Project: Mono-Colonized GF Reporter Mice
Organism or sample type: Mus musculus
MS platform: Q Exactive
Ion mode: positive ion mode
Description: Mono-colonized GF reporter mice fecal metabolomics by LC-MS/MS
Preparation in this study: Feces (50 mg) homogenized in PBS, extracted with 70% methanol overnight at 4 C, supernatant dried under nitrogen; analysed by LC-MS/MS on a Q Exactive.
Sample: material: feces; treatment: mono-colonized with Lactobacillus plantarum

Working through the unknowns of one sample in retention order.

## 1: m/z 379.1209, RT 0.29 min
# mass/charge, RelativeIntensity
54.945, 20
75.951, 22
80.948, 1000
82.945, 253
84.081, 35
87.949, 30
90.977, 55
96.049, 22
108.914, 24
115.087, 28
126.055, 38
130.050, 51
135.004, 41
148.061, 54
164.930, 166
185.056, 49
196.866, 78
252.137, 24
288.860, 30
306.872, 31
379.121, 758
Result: Low-mass fragments fit 148.061 C5H10NO4+, 130.050 C5H8NO3+. No confident formula. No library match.

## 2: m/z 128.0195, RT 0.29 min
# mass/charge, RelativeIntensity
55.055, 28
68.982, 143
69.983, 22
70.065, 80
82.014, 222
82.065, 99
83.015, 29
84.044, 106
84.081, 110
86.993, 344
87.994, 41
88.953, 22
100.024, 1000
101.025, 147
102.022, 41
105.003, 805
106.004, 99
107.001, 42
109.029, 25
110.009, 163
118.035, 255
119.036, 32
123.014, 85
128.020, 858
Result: Reads as magnesium adduct ion (MgC3H6NO3+). (p = 0.73)

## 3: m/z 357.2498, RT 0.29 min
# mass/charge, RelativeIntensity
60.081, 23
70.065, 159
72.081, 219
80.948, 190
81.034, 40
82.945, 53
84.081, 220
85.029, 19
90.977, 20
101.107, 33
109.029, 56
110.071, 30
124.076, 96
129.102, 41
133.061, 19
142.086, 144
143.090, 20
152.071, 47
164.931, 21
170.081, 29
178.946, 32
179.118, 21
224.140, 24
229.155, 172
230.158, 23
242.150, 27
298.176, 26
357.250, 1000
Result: Tentative composition C17H33N4O4+. A better scan would help confirm this. (p = 0.75).
Chance of each structure for C17H32N4O4 [M+H]+: Leu-Lys-Pro, CC(C)CC(N)C(=O)NC(CCCCN)C(=O)N1CCCC1C(=O)O, p=0.03; Pro-Lys-Ile, CCC(C)C(NC(=O)C(CCCCN)NC(=O)C1CCCN1)C(=O)O, p=0.03; Lys-Pro-Ile, CCC(C)C(NC(=O)C1CCCN1C(=O)C(N)CCCCN)C(=O)O, p=0.03; Lys-Ile-Pro, CCC(C)C(NC(=O)C(N)CCCCN)C(=O)N1CCCC1C(=O)O, p=0.03; something else, p=0.88
Fragment ions: m/z 60.081 C3H10N+; m/z 70.065 C4H8N+; m/z 72.081 C4H10N+; m/z 81.034 C5H5O+; m/z 84.081 C5H10N+; m/z 85.029 C4H5O2+; m/z 101.107 C5H13N2+; m/z 109.029 C6H5O2+; m/z 110.071 C5H8N3+; m/z 124.076 C7H10NO+; m/z 129.102 C6H13N2O+; m/z 133.061 C4H9N2O3+; m/z 142.086 C7H12NO2+; m/z 152.071 C8H10NO2+; m/z 170.081 C8H12NO3+ (loss of C9H21N3O); m/z 179.118 C10H15N2O+ (loss of C7H18N2O3); m/z 224.140 C11H18N3O2+ (loss of C6H15NO2); m/z 229.155 C11H21N2O3+ (loss of C6H12N2O); m/z 242.150 C11H20N3O3+ (loss of C6H13NO); m/z 298.176 C14H24N3O4+ (loss of C3H9N); m/z 357.250 precursor

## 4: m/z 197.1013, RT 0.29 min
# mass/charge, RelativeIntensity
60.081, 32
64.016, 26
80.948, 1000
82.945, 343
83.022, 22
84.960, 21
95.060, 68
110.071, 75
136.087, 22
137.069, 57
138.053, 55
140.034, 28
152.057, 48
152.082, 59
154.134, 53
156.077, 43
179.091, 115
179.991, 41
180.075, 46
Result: Tentative composition C6H14N4NaO2+. Much of the strong signal is not assigned to this ion.

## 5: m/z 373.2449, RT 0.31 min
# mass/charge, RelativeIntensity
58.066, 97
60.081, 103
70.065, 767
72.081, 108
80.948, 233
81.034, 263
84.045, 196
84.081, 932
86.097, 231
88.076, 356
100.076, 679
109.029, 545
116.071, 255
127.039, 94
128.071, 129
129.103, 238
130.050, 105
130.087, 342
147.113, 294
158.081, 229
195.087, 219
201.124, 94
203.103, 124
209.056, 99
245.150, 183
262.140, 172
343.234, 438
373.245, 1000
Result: Tentative composition C17H33N4O5+. (p = 0.88).
Fragment ions: m/z 58.066 C3H8N+; m/z 60.081 C3H10N+; m/z 70.065 C4H8N+; m/z 72.081 C4H10N+; m/z 81.034 C5H5O+; m/z 84.045 C4H6NO+; m/z 84.081 C5H10N+; m/z 86.097 C5H12N+; m/z 88.076 C4H10NO+; m/z 100.076 C5H10NO+; m/z 109.029 C6H5O2+; m/z 116.071 C5H10NO2+; m/z 127.039 C6H7O3+; m/z 128.071 C6H10NO2+; m/z 129.103 C6H13N2O+; m/z 130.050 C5H8NO3+; m/z 130.087 C6H12NO2+; m/z 147.113 C6H15N2O2+; m/z 158.081 C7H12NO3+; m/z 195.087 C8H11N4O2+ (loss of C9H22O3); m/z 201.124 C9H17N2O3+ (loss of C8H16N2O2); m/z 203.103 C8H15N2O4+ (loss of C9H18N2O); m/z 245.150 C11H21N2O4+ (loss of C6H12N2O); m/z 262.140 C10H20N3O5+ (loss of C7H13N); m/z 343.234 C16H31N4O4+ (loss of CH2O); m/z 373.245 precursor

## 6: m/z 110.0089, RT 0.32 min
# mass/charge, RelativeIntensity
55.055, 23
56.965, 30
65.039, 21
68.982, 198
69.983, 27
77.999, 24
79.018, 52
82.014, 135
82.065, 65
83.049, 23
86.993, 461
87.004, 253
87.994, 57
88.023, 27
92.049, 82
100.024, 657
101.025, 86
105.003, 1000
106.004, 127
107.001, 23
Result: Reads as magnesium adduct ion (MgC3H4NO2+). (p = 0.96)

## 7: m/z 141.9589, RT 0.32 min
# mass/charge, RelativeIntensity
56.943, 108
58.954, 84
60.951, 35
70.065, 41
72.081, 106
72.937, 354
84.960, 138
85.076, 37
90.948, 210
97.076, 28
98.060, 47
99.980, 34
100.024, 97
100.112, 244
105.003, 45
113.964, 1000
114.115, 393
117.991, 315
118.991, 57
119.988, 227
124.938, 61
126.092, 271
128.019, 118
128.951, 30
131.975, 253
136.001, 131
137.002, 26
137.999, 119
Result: Mass differences fit CO to 113.964. No confident formula. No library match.

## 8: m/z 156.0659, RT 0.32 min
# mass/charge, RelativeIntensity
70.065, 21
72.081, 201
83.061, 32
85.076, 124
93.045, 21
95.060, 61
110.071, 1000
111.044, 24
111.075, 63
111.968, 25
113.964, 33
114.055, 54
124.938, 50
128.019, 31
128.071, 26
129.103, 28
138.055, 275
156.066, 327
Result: Tentative composition C7H10NO3+. Possibly formed in the source.
